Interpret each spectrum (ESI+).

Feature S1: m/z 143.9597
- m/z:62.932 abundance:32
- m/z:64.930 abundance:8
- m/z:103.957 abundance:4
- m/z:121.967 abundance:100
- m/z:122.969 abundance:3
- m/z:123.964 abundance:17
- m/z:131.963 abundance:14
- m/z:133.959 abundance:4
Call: Reads as inorganic or metal-containing ion. Retention time: 12.2 min.

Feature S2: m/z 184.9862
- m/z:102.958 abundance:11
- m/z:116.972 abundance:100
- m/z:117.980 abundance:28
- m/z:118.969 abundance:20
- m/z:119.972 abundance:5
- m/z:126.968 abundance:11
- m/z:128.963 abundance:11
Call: Reads as inorganic or metal-containing ion. Retention time: 11.1 min.

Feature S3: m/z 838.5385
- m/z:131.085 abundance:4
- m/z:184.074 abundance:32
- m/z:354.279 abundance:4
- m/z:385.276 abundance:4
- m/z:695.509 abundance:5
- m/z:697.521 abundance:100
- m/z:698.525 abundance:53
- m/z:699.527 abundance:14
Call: The ion is C49H77NO8P+. Retention time: 10.1 min.

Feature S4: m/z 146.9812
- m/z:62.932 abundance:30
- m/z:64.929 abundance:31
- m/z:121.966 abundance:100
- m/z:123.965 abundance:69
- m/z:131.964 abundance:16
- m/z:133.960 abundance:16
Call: Reads as inorganic or metal-containing ion. Retention time: 12.2 min.

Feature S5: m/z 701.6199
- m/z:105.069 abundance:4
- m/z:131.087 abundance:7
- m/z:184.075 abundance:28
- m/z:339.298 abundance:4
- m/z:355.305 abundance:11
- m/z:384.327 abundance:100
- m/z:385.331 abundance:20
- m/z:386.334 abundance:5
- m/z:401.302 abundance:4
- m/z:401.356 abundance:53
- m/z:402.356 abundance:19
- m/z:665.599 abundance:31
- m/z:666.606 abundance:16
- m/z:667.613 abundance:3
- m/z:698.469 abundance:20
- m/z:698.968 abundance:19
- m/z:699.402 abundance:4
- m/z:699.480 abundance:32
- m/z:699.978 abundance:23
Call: Best ion formula, uncertain: C44H81N2O4+. This scan alone may not settle the call. Retention time: 9.6 min.

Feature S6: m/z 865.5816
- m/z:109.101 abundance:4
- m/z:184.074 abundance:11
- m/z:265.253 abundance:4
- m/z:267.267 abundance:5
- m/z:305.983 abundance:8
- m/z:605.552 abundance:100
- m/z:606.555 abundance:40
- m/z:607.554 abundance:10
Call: Best ion formula, uncertain: C45H86O13P+. This ion alone may not settle the call. Retention time: 9.5 min.

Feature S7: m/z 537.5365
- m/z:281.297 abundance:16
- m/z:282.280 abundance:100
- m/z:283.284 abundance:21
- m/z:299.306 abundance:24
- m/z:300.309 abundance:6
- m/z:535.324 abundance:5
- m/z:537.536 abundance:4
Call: [M+H]+ of C34H68N2O2; a weak lead is N-[2-(hexadecanoylamino)ethyl]hexadecanamide, CCCCCCCCCCCCCCCC(=O)NCCNC(=O)CCCCCCCCCCCCCCC or something close to it. Likely class: Fatty Acyls. This scan alone may not settle the call. Retention time: 12.0 min.
Peak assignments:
281.297 C18H37N2+
282.280 C18H36NO+
537.536 C34H69N2O2+ (precursor)
Structure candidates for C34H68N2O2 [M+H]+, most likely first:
0.67 N-[2-(hexadecanoylamino)ethyl]hexadecanamide, CCCCCCCCCCCCCCCC(=O)NCCNC(=O)CCCCCCCCCCCCCCC
0.33 something else

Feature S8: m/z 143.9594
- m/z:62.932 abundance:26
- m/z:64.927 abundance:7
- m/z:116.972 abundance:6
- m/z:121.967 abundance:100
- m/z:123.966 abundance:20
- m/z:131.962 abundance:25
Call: Reads as inorganic or metal-containing ion. Retention time: 10.9 min.

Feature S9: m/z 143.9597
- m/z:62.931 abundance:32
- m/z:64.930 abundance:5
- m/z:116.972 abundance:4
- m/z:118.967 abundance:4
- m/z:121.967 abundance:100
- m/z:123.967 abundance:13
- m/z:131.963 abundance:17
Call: Reads as inorganic or metal-containing ion. Retention time: 11.3 min.

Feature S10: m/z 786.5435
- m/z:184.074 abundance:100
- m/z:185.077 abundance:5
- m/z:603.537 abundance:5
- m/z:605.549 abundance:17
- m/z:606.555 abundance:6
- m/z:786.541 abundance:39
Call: Best ion formula, uncertain: C46H77NO7P+. This scan alone may not settle the call. Retention time: 10.1 min.
Peak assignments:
603.537 C39H71O4+
786.541 C46H77NO7P+ (precursor)

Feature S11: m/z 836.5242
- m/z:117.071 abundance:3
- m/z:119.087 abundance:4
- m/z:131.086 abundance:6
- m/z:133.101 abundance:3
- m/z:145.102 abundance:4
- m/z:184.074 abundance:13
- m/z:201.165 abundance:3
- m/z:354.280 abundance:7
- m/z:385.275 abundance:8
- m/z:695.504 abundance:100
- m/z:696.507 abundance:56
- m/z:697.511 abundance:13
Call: The ion is C49H75NO8P+. Retention time: 9.9 min.

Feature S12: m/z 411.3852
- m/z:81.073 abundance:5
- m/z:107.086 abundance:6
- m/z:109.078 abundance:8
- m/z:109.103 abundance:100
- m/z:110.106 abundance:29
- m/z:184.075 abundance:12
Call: Ion C26H51O3+, likely [M+H]+ of C26H50O3; structure open. This scan alone may not settle the call. Retention time: 9.8 min.
Peak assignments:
107.086 C8H11+
109.103 C8H13+

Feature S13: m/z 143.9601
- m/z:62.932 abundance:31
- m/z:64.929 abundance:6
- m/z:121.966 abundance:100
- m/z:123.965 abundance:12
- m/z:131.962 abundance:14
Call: Reads as inorganic or metal-containing ion. Retention time: 11.9 min.

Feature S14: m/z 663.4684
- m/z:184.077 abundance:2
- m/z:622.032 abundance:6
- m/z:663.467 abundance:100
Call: Best ion formula, uncertain: C33H68NaO11+. This ion alone may not settle the call. Retention time: 8.1 min.

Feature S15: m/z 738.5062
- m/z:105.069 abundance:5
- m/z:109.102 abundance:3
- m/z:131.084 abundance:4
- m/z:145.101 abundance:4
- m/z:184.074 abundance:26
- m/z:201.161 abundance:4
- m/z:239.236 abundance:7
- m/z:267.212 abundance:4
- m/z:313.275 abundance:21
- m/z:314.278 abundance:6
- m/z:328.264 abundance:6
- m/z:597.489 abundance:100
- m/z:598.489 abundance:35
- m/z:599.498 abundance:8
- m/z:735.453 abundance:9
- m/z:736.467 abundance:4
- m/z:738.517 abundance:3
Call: The ion is C41H73NO8P+. Retention time: 10.5 min.

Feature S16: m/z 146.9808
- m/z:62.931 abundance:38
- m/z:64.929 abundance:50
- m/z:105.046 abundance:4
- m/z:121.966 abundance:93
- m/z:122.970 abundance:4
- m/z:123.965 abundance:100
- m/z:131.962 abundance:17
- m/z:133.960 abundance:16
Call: Reads as inorganic or metal-containing ion. Retention time: 11.6 min.

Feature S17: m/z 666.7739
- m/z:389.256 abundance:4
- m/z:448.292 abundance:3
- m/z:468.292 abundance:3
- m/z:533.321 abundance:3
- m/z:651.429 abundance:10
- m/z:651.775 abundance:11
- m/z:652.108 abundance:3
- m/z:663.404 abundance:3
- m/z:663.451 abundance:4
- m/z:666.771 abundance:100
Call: Reads as inorganic or metal-containing ion. This scan alone may not settle the call. Retention time: 11.7 min.

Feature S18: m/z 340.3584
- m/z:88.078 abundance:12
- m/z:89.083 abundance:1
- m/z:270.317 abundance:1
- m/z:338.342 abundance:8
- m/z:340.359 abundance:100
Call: The ion is C22H46NO+. This scan alone may not settle the call. Retention time: 10.0 min.

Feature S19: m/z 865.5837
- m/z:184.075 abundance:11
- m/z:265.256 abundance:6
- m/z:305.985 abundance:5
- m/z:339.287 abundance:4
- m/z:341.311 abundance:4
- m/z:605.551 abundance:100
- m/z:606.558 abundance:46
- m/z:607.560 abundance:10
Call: The ion is C45H86O13P+. This ion alone may not settle the call. Retention time: 9.1 min.

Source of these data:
Source given for the study: food metagenome
MS platform: maXis
Method: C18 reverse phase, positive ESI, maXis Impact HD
Extract: ethanol-water
Material: food
Project: GFOP - Food - Plate1-26;28
Tags: Food, Global FoodOmics, GFOP, Beverage
Repository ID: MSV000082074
